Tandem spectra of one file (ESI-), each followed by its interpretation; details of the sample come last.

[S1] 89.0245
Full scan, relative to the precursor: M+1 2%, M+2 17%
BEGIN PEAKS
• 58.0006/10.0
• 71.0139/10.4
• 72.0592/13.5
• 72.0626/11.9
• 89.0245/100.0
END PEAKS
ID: Ion formula C3H5O3-; adduct and structure open. Observed at 914 s. Collision energy 37.

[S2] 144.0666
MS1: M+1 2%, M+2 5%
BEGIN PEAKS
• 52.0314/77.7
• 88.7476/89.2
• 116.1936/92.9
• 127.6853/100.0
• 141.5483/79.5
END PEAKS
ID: Ion formula C6H10NO3-; adduct and structure open. This scan alone may not settle the call. Some main peaks are unassigned, so the spectrum may be mixed. Observed at 914 s. Collision energy 37.

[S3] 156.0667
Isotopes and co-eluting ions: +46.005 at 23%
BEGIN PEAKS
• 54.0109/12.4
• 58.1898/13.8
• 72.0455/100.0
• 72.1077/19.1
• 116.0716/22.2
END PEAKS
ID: C7H10NO3-; most likely C7H11NO3 as [M-H]-. No structure assigned. Observed at 916 s. Collision energy 37.
Peaks:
- 72.0455: C3H6NO- (C4H4O2 lost)

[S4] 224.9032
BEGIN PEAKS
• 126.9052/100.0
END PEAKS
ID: Likely inorganic or metal-containing ion. Observed at 907 s. Collision energy 37.

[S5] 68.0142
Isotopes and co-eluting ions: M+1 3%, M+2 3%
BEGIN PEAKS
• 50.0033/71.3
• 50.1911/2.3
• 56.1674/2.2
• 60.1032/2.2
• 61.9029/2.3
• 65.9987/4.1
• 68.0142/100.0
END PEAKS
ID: C3H2NO-; most likely C3H3NO as [M-H]-. No structure assigned. Observed at 919 s. Collision energy 37.
Peaks:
- 50.0033: C3N- (H2O lost)
- 68.0142: precursor

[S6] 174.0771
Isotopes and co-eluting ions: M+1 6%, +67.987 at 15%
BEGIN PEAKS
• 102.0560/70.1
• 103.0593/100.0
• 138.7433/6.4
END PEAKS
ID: C7H12NO4-; most likely C7H13NO4 as [M-H]-. No structure assigned. Some main peaks are unassigned, so the spectrum may be mixed. Observed at 911 s. Collision energy 37.

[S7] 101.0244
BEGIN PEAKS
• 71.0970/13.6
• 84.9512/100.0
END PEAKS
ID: Ion formula probably C4H5O3-. The spectrum may be mixed. Observed at 918 s. Collision energy 37.

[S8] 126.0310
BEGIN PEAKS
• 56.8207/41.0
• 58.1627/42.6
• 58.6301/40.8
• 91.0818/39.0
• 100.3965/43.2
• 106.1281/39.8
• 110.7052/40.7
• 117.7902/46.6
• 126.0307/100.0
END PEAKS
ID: Ion formula probably C4H4N3O2-. Another ion of the same compound would help confirm this. Some main peaks are unassigned, so the spectrum may be mixed. The spectrum may be mixed. Observed at 909 s. Collision energy 37.

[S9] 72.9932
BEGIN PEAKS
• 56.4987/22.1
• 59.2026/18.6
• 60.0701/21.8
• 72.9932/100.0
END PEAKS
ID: Ion formula probably C2HO3-. Possibly formed in the source. Observed at 921 s. Collision energy 37.

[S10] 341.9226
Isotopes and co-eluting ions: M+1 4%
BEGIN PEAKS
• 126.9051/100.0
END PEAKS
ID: Likely inorganic or metal-containing ion. Observed at 913 s. Collision energy 37.

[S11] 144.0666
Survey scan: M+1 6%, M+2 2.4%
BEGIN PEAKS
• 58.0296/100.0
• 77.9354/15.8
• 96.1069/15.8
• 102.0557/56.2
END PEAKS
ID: Tentatively 4-acetamidobutanoate, CC(=O)NCCCC(=O)O or a related isomer (C6H11NO3, [M-H]-). Observed at 914 s. Collision energy 37.
Peaks:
- 58.0296: C2H4NO- (C4H6O2 lost)
- 102.0557: C4H8NO2- (C2H2O lost)
Structure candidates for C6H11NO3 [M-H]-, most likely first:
- 4-acetamidobutanoate, CC(=O)NCCCC(=O)O 0.48
- 2-acetamidobutanoic acid, CCC(NC(C)=O)C(=O)O 0.08
- something else 0.44

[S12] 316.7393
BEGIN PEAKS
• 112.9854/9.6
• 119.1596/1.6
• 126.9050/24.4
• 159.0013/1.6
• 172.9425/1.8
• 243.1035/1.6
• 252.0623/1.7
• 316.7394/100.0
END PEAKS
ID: Likely inorganic or metal-containing ion. Observed at 909 s. Collision energy 37.

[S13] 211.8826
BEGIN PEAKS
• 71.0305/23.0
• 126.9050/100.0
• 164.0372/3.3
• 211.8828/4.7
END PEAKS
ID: Likely inorganic or metal-containing ion. Observed at 921 s. Collision energy 37.

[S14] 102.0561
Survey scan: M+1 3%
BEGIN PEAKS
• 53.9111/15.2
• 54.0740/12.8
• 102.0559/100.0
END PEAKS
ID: Ion formula C4H8NO2-; adduct and structure open. This scan alone may not settle the call. Observed at 913 s. Collision energy 37.

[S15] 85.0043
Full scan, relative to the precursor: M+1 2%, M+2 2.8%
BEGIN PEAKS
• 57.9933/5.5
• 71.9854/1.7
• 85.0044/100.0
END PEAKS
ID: C2HN2O2-; most likely C2H2N2O2 as [M-H]-. No structure assigned. Observed at 921 s. Collision energy 37.
Peaks:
- 57.9933: CNO2- (HCN lost)
- 85.0044: precursor

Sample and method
Organism or sample type: Mus musculus
Acquired on: Thermo Q Exactive Plus Orbitrap
Preparation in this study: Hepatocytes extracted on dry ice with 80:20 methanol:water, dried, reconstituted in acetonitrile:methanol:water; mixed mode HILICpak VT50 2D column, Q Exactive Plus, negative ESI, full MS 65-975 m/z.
Genotype: GLS2 knockout
Treatment: 5 mM glutamine resupply after glutamine-free medium
Time: 60 min after glutamine
Material: primary hepatocytes
Sample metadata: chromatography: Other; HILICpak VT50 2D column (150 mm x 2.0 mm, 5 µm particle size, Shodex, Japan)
Study: GLS2KO vs WT mouse hepatocytes
